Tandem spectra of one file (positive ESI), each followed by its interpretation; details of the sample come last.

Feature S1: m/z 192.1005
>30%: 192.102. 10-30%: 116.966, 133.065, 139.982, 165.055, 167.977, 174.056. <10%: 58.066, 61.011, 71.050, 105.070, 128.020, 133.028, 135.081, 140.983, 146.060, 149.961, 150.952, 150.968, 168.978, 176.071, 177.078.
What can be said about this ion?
Tentative composition C11H14NO2+. Eluted at 185 s.

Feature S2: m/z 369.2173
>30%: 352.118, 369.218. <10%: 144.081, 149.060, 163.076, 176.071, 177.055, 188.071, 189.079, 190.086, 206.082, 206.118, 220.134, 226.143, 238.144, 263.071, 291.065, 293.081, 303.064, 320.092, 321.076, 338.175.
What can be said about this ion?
C22H29N2O3+; most likely C22H28N2O3 as [M+H]+. No structure assigned. Eluted at 185 s.

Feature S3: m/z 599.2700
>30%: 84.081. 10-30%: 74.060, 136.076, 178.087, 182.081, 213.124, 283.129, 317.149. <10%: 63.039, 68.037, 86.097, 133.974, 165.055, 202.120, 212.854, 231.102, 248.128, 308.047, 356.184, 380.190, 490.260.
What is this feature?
Fragments with one fitting formula: 136.076 C8H10NO+, 86.097 C5H12N+, 84.081 C5H10N+, 74.060 C3H8NO+. Eluted at 186 s.

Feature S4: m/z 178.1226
>30%: 119.049 [C8H7O+ (C3H9N lost)], 178.123 [C11H16NO+ precursor]. 10-30%: 58.066 [C3H8N+], 91.054 [C7H7+ (C4H9NO lost)], 145.029. <10%: 56.965, 59.050 [C3H7O+], 59.073, 90.948, 117.034, 118.037, 119.085 [C9H11+ (C2H5NO lost)], 120.053, 128.951, 134.956, 146.032, 146.961, 149.060, 150.951, 152.967, 161.059, 172.952.
What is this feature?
Composition C11H16NO+; not identified further. A better scan would help confirm this. Eluted at 187 s.
Chance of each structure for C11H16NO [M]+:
  (3-formylphenyl)methyl-trimethylazanium, C[N+](C)(C)Cc1cccc(C=O)c1: 31%
  (2-formylphenyl)methyl-trimethylazanium, C[N+](C)(C)Cc1ccccc1C=O: 25%
  trimethyl(phenacyl)azanium, C[N+](C)(C)CC(=O)c1ccccc1: 14%
  (4-formylphenyl)methyl-trimethylazanium, C[N+](C)(C)Cc1ccc(C=O)cc1: 3%
  other: 27%

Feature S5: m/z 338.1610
>30%: 177.054 [C10H9O3+], 293.102 [C15H17O6+ (C2H7N lost)], 323.116. 10-30%: 145.029 [C9H5O2+], 152.889, 190.087 [C11H12NO2+], 294.112, 320.093, 322.109. <10%: 57.932.
Annotation?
Tentative composition C17H24NO6+. A better scan would help confirm this. Eluted at 188 s.

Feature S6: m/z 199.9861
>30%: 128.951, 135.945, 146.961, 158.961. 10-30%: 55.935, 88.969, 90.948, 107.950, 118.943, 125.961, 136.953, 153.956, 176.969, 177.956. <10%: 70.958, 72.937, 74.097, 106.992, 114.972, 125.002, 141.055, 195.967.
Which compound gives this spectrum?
Likely inorganic or metal-containing ion. Eluted at 189 s.

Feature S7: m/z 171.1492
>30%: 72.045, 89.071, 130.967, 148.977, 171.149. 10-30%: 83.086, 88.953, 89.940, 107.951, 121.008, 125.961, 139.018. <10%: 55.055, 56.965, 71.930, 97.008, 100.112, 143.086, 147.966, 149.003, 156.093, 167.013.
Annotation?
Tentative composition C9H19N2O+. Much of the strong signal is not assigned to this ion. Eluted at 191 s.

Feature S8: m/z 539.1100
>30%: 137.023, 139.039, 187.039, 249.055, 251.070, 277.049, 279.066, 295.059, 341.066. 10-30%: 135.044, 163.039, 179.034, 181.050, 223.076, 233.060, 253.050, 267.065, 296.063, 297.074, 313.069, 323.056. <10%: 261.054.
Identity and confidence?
Fragments with one fitting formula: 139.039 C7H7O3+. Tentative formulas, best first: C32H20NaO7+, score 0.20. Eluted at 191 s.

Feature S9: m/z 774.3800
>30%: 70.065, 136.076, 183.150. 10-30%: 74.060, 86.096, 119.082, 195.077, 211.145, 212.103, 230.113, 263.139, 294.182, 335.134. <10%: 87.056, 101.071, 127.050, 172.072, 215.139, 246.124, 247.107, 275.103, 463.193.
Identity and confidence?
Fragments with one fitting formula: 172.072 C6H10N3O3+, 136.076 C8H10NO+, 127.050 C5H7N2O2+, 119.082 C4H11N2O2+, 101.071 C4H9N2O+, 87.056 C3H7N2O+, 86.096 C5H12N+, 74.060 C3H8NO+, 70.065 C4H8N+. Eluted at 191 s.

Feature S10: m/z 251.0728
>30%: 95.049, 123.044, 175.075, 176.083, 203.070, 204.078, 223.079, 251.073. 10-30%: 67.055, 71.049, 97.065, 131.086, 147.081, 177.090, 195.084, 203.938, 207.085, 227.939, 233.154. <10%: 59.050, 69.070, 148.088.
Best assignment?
Losses from the precursor: CO to 223.079, CH4S to 203.070. Tentative formulas, best first: C13H15O3S+, score 0.82. Under C13H15O3S+: peaks explained: 223.079 C12H15O2S+, 207.085 C12H15OS+, 203.070 C12H11O3+, 195.084 C11H15OS+, 177.090 C11H13O2+, 175.075 C11H11O2+, 147.081 C10H11O+, 131.086 C10H11+, 123.044 C7H7O2+, 97.065 C6H9O+, 95.049 C6H7O+, 71.049 C4H7O+, 69.070 C5H9+, 67.055 C5H7+, 59.050 C3H7O+. Eluted at 191 s.

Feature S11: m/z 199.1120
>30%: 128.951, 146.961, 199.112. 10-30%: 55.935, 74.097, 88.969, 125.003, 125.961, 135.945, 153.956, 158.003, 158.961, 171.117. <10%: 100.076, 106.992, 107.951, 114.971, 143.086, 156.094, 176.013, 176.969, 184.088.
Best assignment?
Tentative composition C14H15O+. Another ion of the same compound would help confirm this. Much of the strong signal is not assigned to this ion. Eluted at 196 s.

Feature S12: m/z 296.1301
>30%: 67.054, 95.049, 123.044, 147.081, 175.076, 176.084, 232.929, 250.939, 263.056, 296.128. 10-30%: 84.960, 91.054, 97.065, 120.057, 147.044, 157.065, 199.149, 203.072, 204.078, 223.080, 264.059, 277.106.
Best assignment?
Fragments with one fitting formula: 123.044 C7H7O2+, 97.065 C6H9O+, 95.049 C6H7O+, 91.054 C7H7+, 67.054 C5H7+. Tentative formulas, best first: C15H22NO3S+, score 0.27. Eluted at 196 s.

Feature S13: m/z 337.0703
>30%: 319.060 [C19H11O5+ (H2O lost)]. 10-30%: 263.070 [C17H11O3+ (C2H2O3 lost)], 291.065 [C18H11O4+ (CH2O2 lost)], 320.062. <10%: 323.114, 337.068 [C19H13O6+ precursor].
Best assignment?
C19H13O6+; most likely C19H12O6 as [M+H]+. No structure assigned. Eluted at 197 s.
Chance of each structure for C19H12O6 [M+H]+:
  O=C1c2c(O)cccc2C(O)C12Oc1ccc3cccc(O)c3c1O2: 10%
  other: 90%

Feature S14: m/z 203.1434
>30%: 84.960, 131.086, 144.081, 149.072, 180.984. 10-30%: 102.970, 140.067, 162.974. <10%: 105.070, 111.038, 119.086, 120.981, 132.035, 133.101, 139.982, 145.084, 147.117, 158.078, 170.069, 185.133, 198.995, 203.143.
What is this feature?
Tentative composition C14H19O+. The call may need more than this one scan. Much of the strong signal is not assigned to this ion. Eluted at 198 s.

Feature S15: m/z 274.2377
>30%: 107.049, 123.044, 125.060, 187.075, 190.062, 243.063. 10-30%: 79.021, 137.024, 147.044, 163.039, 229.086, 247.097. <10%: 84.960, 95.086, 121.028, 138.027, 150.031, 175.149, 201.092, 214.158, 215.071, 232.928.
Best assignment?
Unassigned. Eluted at 199 s.

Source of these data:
Instrument: Q-Exactive plus
Material: NIH standard mixture
Run type: standard
Dose: concentration level 1
Method: MS1 resolution 17K, TOP8
Dataset: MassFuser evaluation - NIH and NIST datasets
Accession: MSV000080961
